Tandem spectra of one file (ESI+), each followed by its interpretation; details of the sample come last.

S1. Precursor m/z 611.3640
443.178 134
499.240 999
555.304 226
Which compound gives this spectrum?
Best ion formula, uncertain: C40H52O3P+. Retention time: 1004 s.
Assigned peaks: m/z 443.178 C28H28O3P+; m/z 499.240 C32H36O3P+; m/z 555.304 C36H44O3P+
Ranked candidates for C40H51O3P [M+H]+: CC(C)(C)c1ccc(OP(Oc2ccc(-c3ccccc3)cc2)Oc2ccc(C(C)(C)C)cc2C(C)(C)C)c(C(C)(C)C)c1 (in silico) (0.10); not listed (0.90)

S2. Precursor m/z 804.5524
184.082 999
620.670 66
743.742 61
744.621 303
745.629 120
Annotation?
The ion is C46H79NO8P+. A better scan would help confirm this. Retention time: 1019 s.

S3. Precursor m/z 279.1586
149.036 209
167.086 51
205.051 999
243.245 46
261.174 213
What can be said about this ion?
The ion is C16H23O4+. A better scan would help confirm this. Some main peaks are unassigned, so the spectrum may be mixed. Retention time: 1019 s.

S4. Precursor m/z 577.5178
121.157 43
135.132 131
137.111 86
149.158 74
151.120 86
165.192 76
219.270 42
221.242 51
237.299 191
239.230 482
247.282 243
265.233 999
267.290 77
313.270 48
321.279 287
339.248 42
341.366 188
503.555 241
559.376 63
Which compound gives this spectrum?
The ion is C37H69O4+. A better scan would help confirm this. Some main peaks are unassigned, so the spectrum may be mixed. Retention time: 1033 s.

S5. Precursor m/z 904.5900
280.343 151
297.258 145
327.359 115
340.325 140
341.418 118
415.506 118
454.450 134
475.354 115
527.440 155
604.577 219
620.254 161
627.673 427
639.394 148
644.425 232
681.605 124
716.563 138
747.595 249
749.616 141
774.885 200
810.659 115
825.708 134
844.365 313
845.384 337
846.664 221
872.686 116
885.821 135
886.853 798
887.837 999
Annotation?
Best ion formula, uncertain: C47H87NO13P+. Retention time: 1037 s.

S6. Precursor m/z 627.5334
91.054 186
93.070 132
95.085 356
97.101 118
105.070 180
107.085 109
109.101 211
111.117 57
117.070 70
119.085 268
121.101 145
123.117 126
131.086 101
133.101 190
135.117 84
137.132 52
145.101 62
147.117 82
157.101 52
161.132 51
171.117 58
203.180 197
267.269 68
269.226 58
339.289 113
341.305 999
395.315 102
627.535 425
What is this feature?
Best ion formula, uncertain: C41H71O4+. Retention time: 1044 s.
Assigned peaks: m/z 91.054 C7H7+; m/z 93.070 C7H9+; m/z 95.085 C7H11+; m/z 97.101 C7H13+; m/z 105.070 C8H9+; m/z 107.085 C8H11+; m/z 109.101 C8H13+; m/z 111.117 C8H15+; m/z 117.070 C9H9+; m/z 119.085 C9H11+; m/z 121.101 C9H13+; m/z 123.117 C9H15+; m/z 131.086 C10H11+; m/z 133.101 C10H13+; m/z 135.117 C10H15+; m/z 137.132 C10H17+; m/z 145.101 C11H13+; m/z 147.117 C11H15+; m/z 157.101 C12H13+; m/z 161.132 C12H17+; m/z 171.117 C13H15+; m/z 203.180 C15H23+; m/z 267.269 C18H35O+; m/z 269.226 C20H29+; m/z 339.289 C21H39O3+; m/z 341.305 C21H41O3+; m/z 395.315 C24H43O4+; m/z 627.535 precursor

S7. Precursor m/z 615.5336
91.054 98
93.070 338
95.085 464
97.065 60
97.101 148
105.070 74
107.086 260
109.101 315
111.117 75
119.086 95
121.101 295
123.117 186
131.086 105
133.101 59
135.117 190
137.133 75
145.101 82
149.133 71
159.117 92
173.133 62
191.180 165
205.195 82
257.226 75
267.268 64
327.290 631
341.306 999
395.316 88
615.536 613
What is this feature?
Best ion formula, uncertain: C40H71O4+. Retention time: 1060 s.
Assigned peaks: m/z 91.054 C7H7+; m/z 93.070 C7H9+; m/z 95.085 C7H11+; m/z 97.065 C6H9O+; m/z 97.101 C7H13+; m/z 105.070 C8H9+; m/z 107.086 C8H11+; m/z 109.101 C8H13+; m/z 111.117 C8H15+; m/z 119.086 C9H11+; m/z 121.101 C9H13+; m/z 123.117 C9H15+; m/z 131.086 C10H11+; m/z 133.101 C10H13+; m/z 135.117 C10H15+; m/z 137.133 C10H17+; m/z 145.101 C11H13+; m/z 149.133 C11H17+; m/z 159.117 C12H15+; m/z 173.133 C13H17+; m/z 191.180 C14H23+; m/z 205.195 C15H25+; m/z 257.226 C19H29+; m/z 267.268 C18H35O+; m/z 327.290 C20H39O3+; m/z 341.306 C21H41O3+; m/z 395.316 C24H43O4+; m/z 615.536 precursor

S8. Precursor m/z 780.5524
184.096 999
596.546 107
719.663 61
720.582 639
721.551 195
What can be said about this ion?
Likely the lipid PC 36:5 (C44H78NO8P, [M+H]+). Retention time: 1069 s.
Assigned peaks: m/z 184.096 C9H14NO3+; m/z 721.551 C43H78O6P+

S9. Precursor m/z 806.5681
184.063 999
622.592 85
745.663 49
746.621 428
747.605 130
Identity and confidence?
Best ion formula, uncertain: C46H81NO8P+. A better scan would help confirm this. Retention time: 1102 s.

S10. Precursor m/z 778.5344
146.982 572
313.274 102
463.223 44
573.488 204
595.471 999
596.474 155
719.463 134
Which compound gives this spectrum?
Best ion formula, uncertain: C42H78NNaO8P+. Retention time: 1102 s.
Assigned peaks: m/z 146.982 C2H5NaO4P+; m/z 313.274 C19H37O3+; m/z 463.223 C23H37NaO6P+; m/z 573.488 C37H65O4+; m/z 719.463 C39H69NaO8P+

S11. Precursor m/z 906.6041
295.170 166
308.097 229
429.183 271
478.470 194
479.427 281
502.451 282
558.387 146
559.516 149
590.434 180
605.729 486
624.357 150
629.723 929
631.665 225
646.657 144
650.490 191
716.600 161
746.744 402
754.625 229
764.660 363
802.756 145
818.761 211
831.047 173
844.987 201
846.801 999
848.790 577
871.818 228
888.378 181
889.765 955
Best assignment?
Best ion formula, uncertain: C47H89NO13P+. A better scan would help confirm this. Some main peaks are unassigned, so the spectrum may be mixed. Retention time: 1116 s.

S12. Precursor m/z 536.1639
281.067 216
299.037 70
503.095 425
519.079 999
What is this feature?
Likely siloxane background ion. A better scan would help confirm this. Retention time: 1133 s.

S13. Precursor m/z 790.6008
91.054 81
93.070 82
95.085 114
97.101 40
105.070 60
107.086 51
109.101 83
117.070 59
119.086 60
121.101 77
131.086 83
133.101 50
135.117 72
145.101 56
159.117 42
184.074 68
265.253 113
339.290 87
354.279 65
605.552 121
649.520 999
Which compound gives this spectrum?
Low-mass fragments fit 145.101 C11H13+, 135.117 C10H15+, 131.086 C10H11+, 121.101 C9H13+, 119.086 C9H11+, 117.070 C9H9+, 109.101 C8H13+, 107.086 C8H11+, 105.070 C8H9+, 95.085 C7H11+, 93.070 C7H9+, 91.054 C7H7+. No formula scored well. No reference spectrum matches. Retention time: 1145 s.

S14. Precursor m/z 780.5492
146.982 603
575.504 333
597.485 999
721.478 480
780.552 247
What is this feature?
Ion C42H80NNaO8P+, likely [M+Na]+ of C42H80NO8P; structure open. Retention time: 1159 s.
Assigned peaks: m/z 146.982 C2H5NaO4P+; m/z 575.504 C37H67O4+; m/z 721.478 C39H71NaO8P+; m/z 780.552 precursor

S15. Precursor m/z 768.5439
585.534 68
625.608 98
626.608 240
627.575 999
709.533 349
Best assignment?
The ion is C43H77NO8P+. The selected precursor is its M+2 isotope peak. Retention time: 1173 s.

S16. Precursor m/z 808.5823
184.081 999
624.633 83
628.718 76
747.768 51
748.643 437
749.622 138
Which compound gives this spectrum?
Best ion formula, uncertain: C46H83NO8P+. A better scan would help confirm this. Retention time: 1177 s.

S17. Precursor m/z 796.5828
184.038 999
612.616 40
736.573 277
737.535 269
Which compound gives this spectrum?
Best ion formula, uncertain: C45H83NO8P+. Retention time: 1194 s.

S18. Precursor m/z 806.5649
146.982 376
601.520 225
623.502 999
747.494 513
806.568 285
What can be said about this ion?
Best ion formula, uncertain: C44H82NNaO8P+. A better scan would help confirm this. Retention time: 1194 s.
Assigned peaks: m/z 146.982 C2H5NaO4P+; m/z 601.520 C39H69O4+; m/z 747.494 C41H73NaO8P+; m/z 806.568 precursor

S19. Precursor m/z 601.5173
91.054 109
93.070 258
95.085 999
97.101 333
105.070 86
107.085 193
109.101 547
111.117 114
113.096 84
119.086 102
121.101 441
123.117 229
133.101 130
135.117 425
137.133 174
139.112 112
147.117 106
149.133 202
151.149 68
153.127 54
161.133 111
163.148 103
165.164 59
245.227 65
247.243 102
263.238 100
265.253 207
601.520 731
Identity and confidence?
Best ion formula, uncertain: C39H69O4+. Retention time: 1196 s.
Assigned peaks: m/z 91.054 C7H7+; m/z 93.070 C7H9+; m/z 95.085 C7H11+; m/z 97.101 C7H13+; m/z 105.070 C8H9+; m/z 107.085 C8H11+; m/z 109.101 C8H13+; m/z 111.117 C8H15+; m/z 113.096 C7H13O+; m/z 119.086 C9H11+; m/z 121.101 C9H13+; m/z 123.117 C9H15+; m/z 133.101 C10H13+; m/z 135.117 C10H15+; m/z 137.133 C10H17+; m/z 139.112 C9H15O+; m/z 147.117 C11H15+; m/z 149.133 C11H17+; m/z 151.149 C11H19+; m/z 153.127 C10H17O+; m/z 161.133 C12H17+; m/z 163.148 C12H19+; m/z 165.164 C12H21+; m/z 245.227 C18H29+; m/z 247.243 C18H31+; m/z 263.238 C18H31O+; m/z 265.253 C18H33O+; m/z 601.520 precursor

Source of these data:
Species: Homo sapiens
Instrument: LTQ Orbitrap Velos
Treatment: mock infection (no virus)
Extract: chloroform/methanol lipid phase (MPLEx)
Time: 72 h
Method: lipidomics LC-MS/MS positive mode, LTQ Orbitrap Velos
Material: hepatocarcinoma cell line cells
Dataset: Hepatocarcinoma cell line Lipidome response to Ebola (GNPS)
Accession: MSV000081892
